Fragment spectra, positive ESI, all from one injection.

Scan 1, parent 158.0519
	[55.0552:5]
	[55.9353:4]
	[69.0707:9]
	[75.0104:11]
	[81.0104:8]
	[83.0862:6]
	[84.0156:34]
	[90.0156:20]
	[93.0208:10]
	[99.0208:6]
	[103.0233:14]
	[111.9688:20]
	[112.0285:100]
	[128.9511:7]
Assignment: Small ions: 83.0862 C6H11+. Elutes at 0.4 min.

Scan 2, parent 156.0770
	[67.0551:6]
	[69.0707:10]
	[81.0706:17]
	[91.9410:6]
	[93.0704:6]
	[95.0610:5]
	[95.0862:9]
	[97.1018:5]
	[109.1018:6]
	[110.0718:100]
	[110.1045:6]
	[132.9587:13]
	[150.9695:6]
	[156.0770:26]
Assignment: Tentatively histidine, NC(Cc1c[nH]cn1)C(=O)O or a related isomer (C6H9N3O2, [M+H]+). Estimated probability 0.61. Elutes at 0.5 min.
Ranked candidates for C6H9N3O2 [M+H]+: 23% histidine, NC(Cc1c[nH]cn1)C(=O)O | 77% not listed
Assigned peaks: 67.0551 = C5H7+ | 69.0707 = C5H9+ | 95.0610 = C5H7N2+ | 110.0718 = C5H8N3+ | 156.0770 = precursor

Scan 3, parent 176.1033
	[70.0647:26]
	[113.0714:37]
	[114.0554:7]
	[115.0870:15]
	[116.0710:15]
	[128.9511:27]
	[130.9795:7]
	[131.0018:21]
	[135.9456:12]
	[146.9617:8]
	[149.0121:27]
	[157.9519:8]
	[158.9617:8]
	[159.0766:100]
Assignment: Ion C6H14N3O3+, likely [M+H]+ of C6H13N3O3; structure open. Likely class: Carboxylic acids and derivatives. This scan alone may not settle the call. Estimated probability 0.85. Elutes at 0.5 min.
Ranked candidates for C6H13N3O3 [M+H]+: 23% Citrulline, NC(=O)NCCCC(N)C(=O)O | 77% not listed
Assigned peaks: 70.0647 = C4H8N+ | 113.0714 = C5H9N2O+ | 114.0554 = C5H8NO2+ | 115.0870 = C5H11N2O+ | 116.0710 = C5H10NO2+ | 159.0766 = C6H11N2O3+

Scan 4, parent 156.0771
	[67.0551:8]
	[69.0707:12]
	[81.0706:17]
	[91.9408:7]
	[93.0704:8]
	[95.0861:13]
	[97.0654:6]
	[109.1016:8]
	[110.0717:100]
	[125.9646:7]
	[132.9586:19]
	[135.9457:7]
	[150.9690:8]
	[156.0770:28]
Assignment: [M+H]+ of C6H9N3O2; best candidate, uncertain: histidine, NC(Cc1c[nH]cn1)C(=O)O. Estimated probability 0.65. Elutes at 1.0 min.
Ranked candidates for C6H9N3O2 [M+H]+: 65% histidine, NC(Cc1c[nH]cn1)C(=O)O | 35% not listed
Assigned peaks: 67.0551 = C5H7+ | 69.0707 = C5H9+ | 110.0717 = C5H8N3+ | 156.0770 = precursor

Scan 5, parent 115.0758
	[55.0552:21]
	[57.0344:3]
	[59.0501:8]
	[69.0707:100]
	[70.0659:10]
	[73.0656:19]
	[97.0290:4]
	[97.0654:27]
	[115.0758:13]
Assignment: Precursor loses H2O to 97.0654, C2H2O to 73.0656, CH2O2 to 69.0707, C2H4O2 to 55.0552. Small ions: 97.0654 C6H9O+, 73.0656 C4H9O+, 70.0659 C4H8N+, 69.0707 C5H9+, 59.0501 C3H7O+, 55.0552 C4H7+. Elutes at 1.7 min.

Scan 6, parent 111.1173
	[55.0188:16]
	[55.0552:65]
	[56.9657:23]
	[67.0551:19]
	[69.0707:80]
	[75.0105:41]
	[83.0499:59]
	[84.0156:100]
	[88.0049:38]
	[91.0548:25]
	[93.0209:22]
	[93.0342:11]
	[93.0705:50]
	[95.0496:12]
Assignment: Tentative composition C8H15+. Elutes at 1.7 min.

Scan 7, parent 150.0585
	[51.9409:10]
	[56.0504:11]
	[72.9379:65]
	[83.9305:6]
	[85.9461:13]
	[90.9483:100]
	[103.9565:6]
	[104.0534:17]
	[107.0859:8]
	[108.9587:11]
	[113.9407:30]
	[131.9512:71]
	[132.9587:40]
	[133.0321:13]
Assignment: The ion is C5H12NO2S+. Some main peaks are unassigned, so the spectrum may be mixed. Elutes at 3.6 min.

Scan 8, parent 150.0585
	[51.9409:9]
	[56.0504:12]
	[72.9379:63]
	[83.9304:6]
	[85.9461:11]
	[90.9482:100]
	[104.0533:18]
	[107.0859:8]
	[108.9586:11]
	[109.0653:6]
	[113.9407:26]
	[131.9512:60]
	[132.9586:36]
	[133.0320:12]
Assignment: The ion is C5H12NO2S+. Some main peaks are unassigned, so the spectrum may be mixed. Elutes at 4.4 min.

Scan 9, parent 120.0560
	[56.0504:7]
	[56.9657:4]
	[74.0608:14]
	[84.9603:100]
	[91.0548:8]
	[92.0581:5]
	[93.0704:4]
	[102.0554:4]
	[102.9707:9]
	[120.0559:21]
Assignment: Tentative composition C6H6N3+. Some main peaks are unassigned, so the spectrum may be mixed. Elutes at 4.4 min.

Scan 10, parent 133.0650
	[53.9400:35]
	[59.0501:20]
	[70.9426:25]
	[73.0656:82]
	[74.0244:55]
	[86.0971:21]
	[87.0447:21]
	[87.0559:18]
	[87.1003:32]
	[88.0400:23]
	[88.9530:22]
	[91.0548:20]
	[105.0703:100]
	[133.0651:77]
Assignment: Precursor loses CO to 105.0703, C2H2O to 91.0548. Small ions: 105.0703 C8H9+, 91.0548 C7H7+, 86.0971 C5H12N+, 59.0501 C3H7O+. Commonly read as 91.0548 (benzyl or tropylium), 86.0971 (leucine or isoleucine immonium), though other structures fit. Elutes at 4.9 min.

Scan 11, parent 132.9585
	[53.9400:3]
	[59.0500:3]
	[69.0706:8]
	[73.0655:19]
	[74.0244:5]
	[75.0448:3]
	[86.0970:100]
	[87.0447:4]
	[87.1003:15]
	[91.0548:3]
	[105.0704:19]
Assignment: Unknown. Elutes at 6.1 min.

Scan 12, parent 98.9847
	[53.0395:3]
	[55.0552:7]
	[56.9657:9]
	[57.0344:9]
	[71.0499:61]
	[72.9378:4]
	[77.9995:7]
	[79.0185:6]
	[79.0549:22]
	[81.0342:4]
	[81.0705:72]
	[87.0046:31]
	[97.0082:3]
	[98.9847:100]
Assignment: No confident match or formula. Elutes at 6.2 min.

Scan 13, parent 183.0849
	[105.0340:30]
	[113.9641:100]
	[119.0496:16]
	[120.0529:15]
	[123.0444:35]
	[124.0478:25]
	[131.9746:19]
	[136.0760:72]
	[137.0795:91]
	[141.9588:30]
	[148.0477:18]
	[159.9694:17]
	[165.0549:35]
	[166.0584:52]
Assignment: The ion is C9H12NO3+. What was isolated is the M+1 isotope of that ion. Elutes at 6.5 min.

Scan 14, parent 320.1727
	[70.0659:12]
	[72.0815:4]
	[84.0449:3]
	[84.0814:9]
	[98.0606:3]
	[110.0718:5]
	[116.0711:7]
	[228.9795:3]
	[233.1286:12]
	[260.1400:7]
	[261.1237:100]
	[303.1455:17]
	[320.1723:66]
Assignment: Tentatively N=C(N)NCCCC1NC(=O)C(Cc2ccc(O)cc2)NC1=O or a related isomer (C15H21N5O3, [M+H]+). Estimated probability 0.63. Elutes at 6.6 min.
Ranked candidates for C15H21N5O3 [M+H]+: 63% N=C(N)NCCCC1NC(=O)C(Cc2ccc(O)cc2)NC1=O | 37% not listed
Assigned peaks: 70.0659 = C4H8N+ | 72.0815 = C4H10N+ | 84.0814 = C5H10N+ | 110.0718 = C5H8N3+ | 116.0711 = C5H10NO2+ | 233.1286 = C13H17N2O2+ | 260.1400 = C14H18N3O2+ | 261.1237 = C14H17N2O3+ | 303.1455 = C15H19N4O3+ | 320.1723 = precursor

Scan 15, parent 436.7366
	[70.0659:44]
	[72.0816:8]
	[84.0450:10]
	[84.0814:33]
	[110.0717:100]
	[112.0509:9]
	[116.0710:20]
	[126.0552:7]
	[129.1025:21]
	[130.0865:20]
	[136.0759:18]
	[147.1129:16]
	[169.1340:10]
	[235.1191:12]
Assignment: Small ions: 147.1129 C6H15N2O2+, 116.0710 C5H10NO2+, 112.0509 C4H6N3O+, 110.0717 C5H8N3+, 84.0814 C5H10N+, 84.0450 C4H6NO+, 72.0816 C4H10N+, 70.0659 C4H8N+. Commonly read as 110.0717 (histidine immonium), 84.0814 (lysine or pipecolate immonium), 70.0659 (proline immonium), though other structures fit. Elutes at 6.6 min.

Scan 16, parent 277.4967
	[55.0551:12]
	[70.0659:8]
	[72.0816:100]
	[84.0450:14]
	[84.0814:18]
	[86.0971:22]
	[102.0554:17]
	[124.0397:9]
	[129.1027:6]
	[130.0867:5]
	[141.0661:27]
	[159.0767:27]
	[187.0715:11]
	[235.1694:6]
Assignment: Small ions: 72.0816 C4H10N+, 70.0659 C4H8N+, 55.0551 C4H7+. Elutes at 6.7 min.

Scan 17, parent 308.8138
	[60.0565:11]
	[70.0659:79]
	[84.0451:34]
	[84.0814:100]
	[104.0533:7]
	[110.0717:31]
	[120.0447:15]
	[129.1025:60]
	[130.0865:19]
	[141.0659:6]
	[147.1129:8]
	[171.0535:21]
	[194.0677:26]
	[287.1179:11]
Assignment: Small ions: 84.0814 C5H10N+, 84.0451 C4H6NO+, 70.0659 C4H8N+. Commonly read as 84.0814 (lysine or pipecolate immonium), 84.0451 (glutamate or glutamine fragment), 70.0659 (proline immonium), though other structures fit. Elutes at 6.8 min.

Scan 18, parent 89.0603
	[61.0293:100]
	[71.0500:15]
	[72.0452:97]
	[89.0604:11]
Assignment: Ion C4H9O2+, likely [M+H]+ of C4H8O2; structure open. Estimated probability 0.83. Elutes at 7.1 min.
Ranked candidates for C4H8O2 [M+H]+: 12% Ethyl acetate, CCOC(C)=O | 6% 4-Hydroxy-2-butanone, CC(=O)CCO | 4% Acetoin, CC(=O)C(C)O | 78% not listed
Assigned peaks: 61.0293 = C2H5O2+ | 71.0500 = C4H7O+ | 89.0604 = precursor

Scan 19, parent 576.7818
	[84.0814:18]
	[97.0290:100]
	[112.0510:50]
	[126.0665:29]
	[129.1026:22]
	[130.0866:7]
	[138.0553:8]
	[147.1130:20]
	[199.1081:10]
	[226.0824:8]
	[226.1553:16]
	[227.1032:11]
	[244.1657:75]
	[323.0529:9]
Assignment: Small ions: 147.1130 C6H15N2O2+, 126.0665 C5H8N3O+, 112.0510 C4H6N3O+, 97.0290 C5H5O2+, 84.0814 C5H10N+. Commonly read as 84.0814 (lysine or pipecolate immonium), though other structures fit. Elutes at 7.1 min.

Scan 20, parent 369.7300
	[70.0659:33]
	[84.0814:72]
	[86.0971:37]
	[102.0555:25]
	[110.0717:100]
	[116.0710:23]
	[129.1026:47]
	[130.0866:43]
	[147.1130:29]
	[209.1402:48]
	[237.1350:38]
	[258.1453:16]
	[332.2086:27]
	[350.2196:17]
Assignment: Small ions: 147.1130 C6H15N2O2+, 116.0710 C5H10NO2+, 110.0717 C5H8N3+, 102.0555 C4H8NO2+, 86.0971 C5H12N+, 84.0814 C5H10N+, 70.0659 C4H8N+. Commonly read as 110.0717 (histidine immonium), 86.0971 (leucine or isoleucine immonium), 84.0814 (lysine or pipecolate immonium), though other structures fit. Elutes at 7.1 min.

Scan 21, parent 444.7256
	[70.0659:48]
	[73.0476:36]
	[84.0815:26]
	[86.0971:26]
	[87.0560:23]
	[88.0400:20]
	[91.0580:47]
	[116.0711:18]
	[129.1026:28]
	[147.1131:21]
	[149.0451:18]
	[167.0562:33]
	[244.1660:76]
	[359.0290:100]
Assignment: Small ions: 147.1131 C6H15N2O2+, 116.0711 C5H10NO2+, 88.0400 C3H6NO2+, 87.0560 C3H7N2O+, 86.0971 C5H12N+, 84.0815 C5H10N+, 70.0659 C4H8N+. Commonly read as 84.0815 (lysine or pipecolate immonium), 70.0659 (proline immonium), though other structures fit. Elutes at 7.1 min.

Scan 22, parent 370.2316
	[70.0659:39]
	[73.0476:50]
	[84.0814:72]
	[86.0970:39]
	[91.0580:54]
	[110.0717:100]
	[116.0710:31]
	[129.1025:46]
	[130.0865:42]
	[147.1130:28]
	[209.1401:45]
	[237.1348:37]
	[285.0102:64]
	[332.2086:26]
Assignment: Reads as siloxane background ion. Estimated probability 0.95. Elutes at 7.2 min.

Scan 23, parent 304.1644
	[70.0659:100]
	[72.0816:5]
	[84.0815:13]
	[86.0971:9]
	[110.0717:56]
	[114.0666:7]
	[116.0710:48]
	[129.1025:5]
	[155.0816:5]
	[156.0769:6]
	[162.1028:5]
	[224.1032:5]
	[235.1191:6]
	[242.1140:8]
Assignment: Small ions: 162.1028 C9H12N3+, 156.0769 C6H10N3O2+, 116.0710 C5H10NO2+, 114.0666 C4H8N3O+, 110.0717 C5H8N3+, 86.0971 C5H12N+, 84.0815 C5H10N+, 72.0816 C4H10N+, 70.0659 C4H8N+. Commonly read as 110.0717 (histidine immonium), 70.0659 (proline immonium), though other structures fit. Elutes at 7.2 min.

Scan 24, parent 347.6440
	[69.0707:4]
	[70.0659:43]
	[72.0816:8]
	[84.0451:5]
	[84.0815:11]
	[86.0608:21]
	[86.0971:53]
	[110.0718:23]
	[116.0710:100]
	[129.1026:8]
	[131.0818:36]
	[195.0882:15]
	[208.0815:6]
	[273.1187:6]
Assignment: Small ions: 131.0818 C5H11N2O2+, 116.0710 C5H10NO2+, 86.0971 C5H12N+, 86.0608 C4H8NO+, 84.0815 C5H10N+, 84.0451 C4H6NO+, 72.0816 C4H10N+, 70.0659 C4H8N+. Commonly read as 86.0971 (leucine or isoleucine immonium), 70.0659 (proline immonium), though other structures fit. Elutes at 7.2 min.

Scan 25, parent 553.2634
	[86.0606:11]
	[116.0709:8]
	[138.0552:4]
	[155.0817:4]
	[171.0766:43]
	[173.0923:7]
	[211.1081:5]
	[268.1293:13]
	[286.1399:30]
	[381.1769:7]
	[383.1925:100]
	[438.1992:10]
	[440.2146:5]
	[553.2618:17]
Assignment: Ion C24H37N6O9+, likely [M+H]+ of C24H36N6O9; structure open. Estimated probability 0.89. Elutes at 7.3 min.
Ranked candidates for C24H36N6O9 [M+H]+: 13% O=C(NCC(=O)N1CCCC1C(=O)N1CC(O)CC1C(=O)NCC(=O)N1CCCC1C(=O)O)C1CC(O)CN1 (in silico) | 87% not listed
Assigned peaks: 86.0606 = C4H8NO+ | 116.0709 = C5H10NO2+ | 138.0552 = C7H8NO2+ | 155.0817 = C7H11N2O2+ | 171.0766 = C7H11N2O3+ | 173.0923 = C7H13N2O3+ | 211.1081 = C10H15N2O3+ | 268.1293 = C12H18N3O4+ | 286.1399 = C12H20N3O5+ | 381.1769 = C17H25N4O6+ | 383.1925 = C17H27N4O6+ | 438.1992 = C19H28N5O7+ | 440.2146 = C19H30N5O7+ | 553.2618 = precursor

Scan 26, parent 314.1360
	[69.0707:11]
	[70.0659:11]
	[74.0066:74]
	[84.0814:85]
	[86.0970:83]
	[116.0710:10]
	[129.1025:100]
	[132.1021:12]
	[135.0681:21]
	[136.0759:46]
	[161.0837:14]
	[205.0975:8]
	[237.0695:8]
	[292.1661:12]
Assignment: Small ions: 116.0710 C5H10NO2+, 86.0970 C5H12N+, 84.0814 C5H10N+, 70.0659 C4H8N+, 69.0707 C5H9+. Commonly read as 86.0970 (leucine or isoleucine immonium), 84.0814 (lysine or pipecolate immonium), though other structures fit. Formula candidates: C14H24N3OS2+ (score 0.16, explains 71%). Elutes at 7.3 min.

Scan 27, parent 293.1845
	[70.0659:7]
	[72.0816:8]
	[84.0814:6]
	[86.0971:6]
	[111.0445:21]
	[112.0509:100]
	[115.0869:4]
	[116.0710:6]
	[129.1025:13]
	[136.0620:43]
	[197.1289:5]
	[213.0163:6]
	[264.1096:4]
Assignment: Small ions: 116.0710 C5H10NO2+, 111.0445 C6H7O2+, 86.0971 C5H12N+, 84.0814 C5H10N+, 72.0816 C4H10N+, 70.0659 C4H8N+. Elutes at 7.4 min.

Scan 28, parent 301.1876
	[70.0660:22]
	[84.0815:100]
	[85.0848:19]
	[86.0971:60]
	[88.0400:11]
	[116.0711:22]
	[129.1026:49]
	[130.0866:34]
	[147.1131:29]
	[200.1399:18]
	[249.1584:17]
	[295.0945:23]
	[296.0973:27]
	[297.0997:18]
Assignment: Formula candidates: C13H25N4O4+ (score 0.83, explains 73%). The first would be C13H24N4O4 as [M+H]+. Assuming C13H25N4O4+: fragment formulas: 200.1399 C9H18N3O2+, 147.1131 C6H15N2O2+, 130.0866 C6H12NO2+, 129.1026 C6H13N2O+, 116.0711 C5H10NO2+, 88.0400 C3H6NO2+, 86.0971 C5H12N+, 84.0815 C5H10N+, 70.0660 C4H8N+. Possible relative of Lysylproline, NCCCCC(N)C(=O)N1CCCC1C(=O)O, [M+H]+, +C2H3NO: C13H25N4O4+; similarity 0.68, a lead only. Elutes at 7.5 min.

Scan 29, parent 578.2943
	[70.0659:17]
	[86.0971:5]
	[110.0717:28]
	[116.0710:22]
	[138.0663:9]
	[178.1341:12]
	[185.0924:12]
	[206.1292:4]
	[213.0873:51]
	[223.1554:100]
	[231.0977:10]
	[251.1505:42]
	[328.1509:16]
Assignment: Ion C26H40N7O8+, likely [M+H]+ of C26H39N7O8; structure open. Likely class: Polypeptides. Estimated probability 0.86. Elutes at 7.5 min.
Assigned peaks: 70.0659 = C4H8N+ | 86.0971 = C5H12N+ | 110.0717 = C5H8N3+ | 116.0710 = C5H10NO2+ | 138.0663 = C6H8N3O+ | 178.1341 = C10H16N3+ | 185.0924 = C8H13N2O3+ | 213.0873 = C9H13N2O4+ | 231.0977 = C9H15N2O5+ | 328.1509 = C14H22N3O6+

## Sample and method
Organism or sample type: Mus musculus
Mass spectrometer: Q-Exactive
Study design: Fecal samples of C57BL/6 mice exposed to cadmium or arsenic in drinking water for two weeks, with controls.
This injection: material: feces; method: nanoLC Q-Exactive positive DDA; time: 2 weeks exposure; strain: C57BL/6; medium: drinking water
Dataset: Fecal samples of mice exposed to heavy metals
